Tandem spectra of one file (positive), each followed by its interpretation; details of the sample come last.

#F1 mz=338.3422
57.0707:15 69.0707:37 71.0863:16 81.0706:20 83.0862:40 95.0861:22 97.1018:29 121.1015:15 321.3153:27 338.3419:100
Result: Ion C22H44NO+, likely [M+H]+ of C22H43NO; structure open. Class: Fatty Acyls. Retention time: 8.3 min.
Annotated peaks: 57.0707 C4H9+; 69.0707 C5H9+; 71.0863 C5H11+; 81.0706 C6H9+; 83.0862 C6H11+; 95.0861 C7H11+; 97.1018 C7H13+; 121.1015 C9H13+; 321.3153 C22H41O+ (loss of NH3); 338.3419 C22H44NO+ precursor

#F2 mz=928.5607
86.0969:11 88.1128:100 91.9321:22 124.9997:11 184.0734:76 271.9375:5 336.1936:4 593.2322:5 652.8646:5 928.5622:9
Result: Low-mass fragments fit 88.1128 C5H14N+, 86.0969 C5H12N+. Retention time: 7.6 min.

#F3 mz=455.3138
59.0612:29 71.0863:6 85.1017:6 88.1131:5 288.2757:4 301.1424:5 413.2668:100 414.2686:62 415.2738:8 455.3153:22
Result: Best ion formula, uncertain: C27H44NaO4+. Retention time: 8.0 min.
Candidates for C27H44O4 [M+Na]+, with the chance of each: 1-O-hexadecyl 2-O-propan-2-yl benzene-1,2-dicarboxylate, CCCCCCCCCCCCCCCCOC(=O)c1ccccc1C(=O)OC(C)C, p=0.29; something else, p=0.71
Annotated peaks: 71.0863 C5H11+; 85.1017 C6H13+; 301.1424 C16H22NaO4+ (loss of C11H22); 413.2668 C24H38NaO4+ (loss of C3H6); 455.3153 C27H44NaO4+ precursor

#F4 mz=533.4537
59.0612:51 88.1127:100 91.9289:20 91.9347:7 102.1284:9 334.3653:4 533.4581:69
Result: The ion is C32H62NaO4+. Another ion of the same compound would help confirm this. Much of the strong signal is not assigned to this ion. Retention time: 7.7 min.

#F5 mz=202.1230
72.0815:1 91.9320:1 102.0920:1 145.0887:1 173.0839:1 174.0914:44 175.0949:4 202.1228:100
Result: [M+H]+ of C13H15NO; best candidate, uncertain: 6-ethoxy-2,4-dimethylquinoline, CCOc1ccc2nc(C)cc(C)c2c1. Retention time: 8.4 min.
Candidates for C13H15NO [M+H]+, with the chance of each: 6-ethoxy-2,4-dimethylquinoline, CCOc1ccc2nc(C)cc(C)c2c1, p=0.66; something else, p=0.34
Annotated peaks: 174.0914 C11H12NO+ (loss of C2H4); 202.1228 C13H16NO+ precursor

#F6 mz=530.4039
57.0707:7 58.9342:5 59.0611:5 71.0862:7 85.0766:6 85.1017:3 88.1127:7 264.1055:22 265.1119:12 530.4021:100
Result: Low-mass fragments fit 88.1127 C5H14N+, 85.1017 C6H13+, 85.0766 C4H9N2+, 71.0862 C5H11+, 59.0611 C2H7N2+, 57.0707 C4H9+. Retention time: 7.8 min.

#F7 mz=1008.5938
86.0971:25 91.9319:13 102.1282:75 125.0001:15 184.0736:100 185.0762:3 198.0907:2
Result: Low-mass fragments fit 102.1282 C6H16N+, 86.0971 C5H12N+. Retention time: 7.9 min.

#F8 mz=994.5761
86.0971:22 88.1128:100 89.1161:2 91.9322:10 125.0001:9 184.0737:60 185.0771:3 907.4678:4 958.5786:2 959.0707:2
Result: Low-mass fragments fit 88.1128 C5H14N+, 86.0971 C5H12N+. Retention time: 7.9 min.

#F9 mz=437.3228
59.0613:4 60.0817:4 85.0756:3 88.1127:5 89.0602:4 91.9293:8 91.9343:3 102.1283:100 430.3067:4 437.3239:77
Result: Low-mass fragments fit 102.1283 C6H16N+. Ranked ion formulas (unconfirmed): C21H45N2O7+ (71% of fragment height). Retention time: 7.6 min.

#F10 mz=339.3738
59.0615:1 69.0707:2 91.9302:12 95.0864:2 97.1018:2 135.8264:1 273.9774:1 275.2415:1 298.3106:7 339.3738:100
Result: Low-mass fragments fit 97.1018 C7H13+, 95.0864 C7H11+, 69.0707 C5H9+, 59.0615 C2H7N2+. Retention time: 7.7 min.

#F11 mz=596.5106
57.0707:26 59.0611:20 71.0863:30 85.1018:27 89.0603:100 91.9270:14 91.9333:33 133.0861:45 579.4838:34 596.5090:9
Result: [M+NH4]+ of C32H66O8; a weak lead is CCCCCCCCCCCCCCCCCCOCCOCCOCCOCCOCCOCCOCCO or something close to it. Class: Organooxygen compounds. Retention time: 7.7 min.
Candidates for C32H66O8 [M+NH4]+, with the chance of each: CCCCCCCCCCCCCCCCCCOCCOCCOCCOCCOCCOCCOCCO, p=0.59; something else, p=0.41
Annotated peaks: 57.0707 C4H9+; 71.0863 C5H11+; 85.1018 C6H13+; 579.4838 C32H67O8+ (loss of NH3); 596.5090 C32H70NO8+ precursor

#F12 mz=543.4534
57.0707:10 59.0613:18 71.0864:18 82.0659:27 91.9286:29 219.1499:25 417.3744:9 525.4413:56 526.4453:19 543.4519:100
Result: Low-mass fragments fit 82.0659 C5H8N+, 71.0864 C5H11+, 59.0613 C2H7N2+, 57.0707 C4H9+. Retention time: 8.1 min.

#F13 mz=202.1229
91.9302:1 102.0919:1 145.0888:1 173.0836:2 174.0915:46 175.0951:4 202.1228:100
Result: [M+H]+ of C13H15NO; best candidate, uncertain: 6-ethoxy-2,4-dimethylquinoline, CCOc1ccc2nc(C)cc(C)c2c1. Retention time: 7.9 min.
Candidates for C13H15NO [M+H]+, with the chance of each: 6-ethoxy-2,4-dimethylquinoline, CCOc1ccc2nc(C)cc(C)c2c1, p=0.66; something else, p=0.34
Annotated peaks: 174.0915 C11H12NO+ (loss of C2H4); 202.1228 C13H16NO+ precursor

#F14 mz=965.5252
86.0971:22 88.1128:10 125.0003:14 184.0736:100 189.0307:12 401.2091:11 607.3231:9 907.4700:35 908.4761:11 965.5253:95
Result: Low-mass fragments fit 88.1128 C5H14N+, 86.0971 C5H12N+. Retention time: 8.0 min.

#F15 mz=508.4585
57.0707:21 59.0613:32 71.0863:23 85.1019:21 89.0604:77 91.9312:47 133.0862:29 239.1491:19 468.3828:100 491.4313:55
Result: Ion C28H62NO6+, likely [M+NH4]+ of C28H58O6; structure open. Retention time: 8.1 min.
Candidates for C28H58O6 [M+NH4]+, with the chance of each: 2-[2-[2-[2-(2-octadecoxyethoxy)ethoxy]ethoxy]ethoxy]ethanol, CCCCCCCCCCCCCCCCCCOCCOCCOCCOCCOCCO, p=0.49; something else, p=0.51
Annotated peaks: 57.0707 C4H9+; 71.0863 C5H11+; 85.1019 C6H13+; 239.1491 C10H23O6+; 491.4313 C28H59O6+ (loss of NH3)

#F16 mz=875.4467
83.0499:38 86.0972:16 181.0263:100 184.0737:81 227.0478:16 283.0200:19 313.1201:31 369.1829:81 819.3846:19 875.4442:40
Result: Precursor loses C4H8 to 819.3846. Low-mass fragments fit 86.0972 C5H12N+. Retention time: 8.4 min.

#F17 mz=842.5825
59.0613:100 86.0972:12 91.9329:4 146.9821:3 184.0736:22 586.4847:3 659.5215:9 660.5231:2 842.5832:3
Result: Low-mass fragments fit 86.0972 C5H12N+, 59.0613 C2H7N2+. Retention time: 8.4 min.

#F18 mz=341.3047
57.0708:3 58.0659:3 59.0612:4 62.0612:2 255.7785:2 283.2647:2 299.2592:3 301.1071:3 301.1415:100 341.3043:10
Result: Best ion formula, uncertain: C21H41O3+. Possibly formed in the source. Much of the strong signal is not assigned to this ion. Retention time: 7.6 min.

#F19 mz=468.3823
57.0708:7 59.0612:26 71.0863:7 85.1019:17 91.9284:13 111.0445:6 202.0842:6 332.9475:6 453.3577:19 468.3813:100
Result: Low-mass fragments fit 85.1019 C6H13+, 71.0863 C5H11+, 59.0612 C2H7N2+, 57.0708 C4H9+. Retention time: 8.1 min.

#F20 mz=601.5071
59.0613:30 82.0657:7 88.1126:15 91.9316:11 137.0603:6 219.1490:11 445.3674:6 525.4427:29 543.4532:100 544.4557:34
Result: Low-mass fragments fit 88.1126 C5H14N+, 82.0657 C5H8N+, 59.0613 C2H7N2+. Retention time: 8.0 min.

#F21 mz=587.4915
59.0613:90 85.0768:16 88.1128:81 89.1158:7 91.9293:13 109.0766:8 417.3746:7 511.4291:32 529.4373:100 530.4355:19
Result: Low-mass fragments fit 109.0766 C6H9N2+, 88.1128 C5H14N+, 85.0768 C4H9N2+, 59.0613 C2H7N2+. Retention time: 7.8 min.

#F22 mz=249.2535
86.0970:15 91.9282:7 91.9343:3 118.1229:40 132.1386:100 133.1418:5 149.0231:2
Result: Low-mass fragments fit 132.1386 C7H18NO+, 118.1229 C6H16NO+. Retention time: 7.8 min.

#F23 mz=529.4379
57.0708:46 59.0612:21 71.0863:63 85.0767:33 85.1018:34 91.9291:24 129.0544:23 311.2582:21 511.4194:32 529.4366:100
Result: Low-mass fragments fit 85.1018 C6H13+, 85.0767 C4H9N2+, 71.0863 C5H11+, 59.0612 C2H7N2+, 57.0708 C4H9+. Ranked ion formulas (unconfirmed): C33H57N2O3+ (74% of fragment height). Retention time: 7.8 min.

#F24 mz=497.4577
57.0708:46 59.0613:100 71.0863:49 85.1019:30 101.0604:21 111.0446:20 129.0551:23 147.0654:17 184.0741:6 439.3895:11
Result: The ion is C31H61O4+. Class: Fatty Acyls. Retention time: 7.7 min.
Annotated peaks: 57.0708 C4H9+; 71.0863 C5H11+; 85.1019 C6H13+; 101.0604 C5H9O2+; 111.0446 C6H7O2+; 129.0551 C6H9O3+; 147.0654 C6H11O4+

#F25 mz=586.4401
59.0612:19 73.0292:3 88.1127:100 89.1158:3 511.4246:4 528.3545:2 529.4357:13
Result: Low-mass fragments fit 88.1127 C5H14N+, 59.0612 C2H7N2+. Retention time: 7.8 min.

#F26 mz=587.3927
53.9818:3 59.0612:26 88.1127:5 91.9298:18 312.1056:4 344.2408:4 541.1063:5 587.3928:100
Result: Best ion formula, uncertain: C33H56NaO7+. Another ion of the same compound would help confirm this. Retention time: 8.2 min.

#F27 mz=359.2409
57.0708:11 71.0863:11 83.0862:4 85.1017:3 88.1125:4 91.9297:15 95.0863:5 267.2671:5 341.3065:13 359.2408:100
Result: The ion is C17H36NaO6+. Another ion of the same compound would help confirm this. Retention time: 8.0 min.

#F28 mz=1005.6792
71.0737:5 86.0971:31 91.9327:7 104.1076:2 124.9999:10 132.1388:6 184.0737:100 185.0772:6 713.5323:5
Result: Low-mass fragments fit 132.1388 C7H18NO+, 86.0971 C5H12N+. Retention time: 8.3 min.

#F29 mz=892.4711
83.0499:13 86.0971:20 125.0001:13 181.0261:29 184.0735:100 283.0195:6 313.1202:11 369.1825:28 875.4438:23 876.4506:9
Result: Precursor loses NH3 to 875.4438. Low-mass fragments fit 86.0971 C5H12N+. Retention time: 8.4 min.

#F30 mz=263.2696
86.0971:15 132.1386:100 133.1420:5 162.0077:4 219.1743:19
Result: Best ion formula, uncertain: C14H35N2O2+. Retention time: 8.2 min.
Annotated peaks: 86.0971 C5H12N+ (loss of C9H23NO2); 132.1386 C7H18NO+ (loss of C7H17NO)

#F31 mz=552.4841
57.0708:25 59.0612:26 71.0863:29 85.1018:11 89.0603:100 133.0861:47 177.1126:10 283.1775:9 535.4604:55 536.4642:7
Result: [M+NH4]+ of C30H62O7; a weak lead is CCCCCCCCCCCCCCCCCCOCCOCCOCCOCCOCCOCCO or something close to it. Class: Organooxygen compounds. Retention time: 7.9 min.
Candidates for C30H62O7 [M+NH4]+, with the chance of each: CCCCCCCCCCCCCCCCCCOCCOCCOCCOCCOCCOCCO, p=0.64; something else, p=0.36
Annotated peaks: 57.0708 C4H9+; 71.0863 C5H11+; 85.1018 C6H13+; 283.1775 C12H27O7+; 535.4604 C30H63O7+ (loss of NH3)

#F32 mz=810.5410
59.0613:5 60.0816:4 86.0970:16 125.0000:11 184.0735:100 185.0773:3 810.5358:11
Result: Low-mass fragments fit 86.0970 C5H12N+, 59.0613 C2H7N2+. Retention time: 8.4 min.

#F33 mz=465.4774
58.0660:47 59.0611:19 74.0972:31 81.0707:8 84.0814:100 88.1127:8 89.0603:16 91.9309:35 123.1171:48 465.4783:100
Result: Best ion formula, uncertain: C30H61N2O+. Retention time: 7.6 min.
Annotated peaks: 58.0660 C3H8N+; 59.0611 C2H7N2+; 74.0972 C4H12N+; 81.0707 C6H9+; 84.0814 C5H10N+; 88.1127 C5H14N+; 123.1171 C9H15+; 465.4783 C30H61N2O+ precursor

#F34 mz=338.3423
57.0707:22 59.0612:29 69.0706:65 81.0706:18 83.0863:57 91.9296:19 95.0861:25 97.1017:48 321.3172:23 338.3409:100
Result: Ion C22H44NO+, likely [M+H]+ of C22H43NO; structure open. Retention time: 7.8 min.
Annotated peaks: 57.0707 C4H9+; 69.0706 C5H9+; 81.0706 C6H9+; 83.0863 C6H11+; 95.0861 C7H11+; 97.1017 C7H13+; 321.3172 C22H41O+ (loss of NH3); 338.3409 C22H44NO+ precursor

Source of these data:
Source: Homo sapiens
Instrument: Q-Exactive
Preparation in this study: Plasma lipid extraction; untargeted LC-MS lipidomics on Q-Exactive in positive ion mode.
Material: plasma
Clinical group: normal control
Method: positive mode LC-MS, Q-Exactive
Project: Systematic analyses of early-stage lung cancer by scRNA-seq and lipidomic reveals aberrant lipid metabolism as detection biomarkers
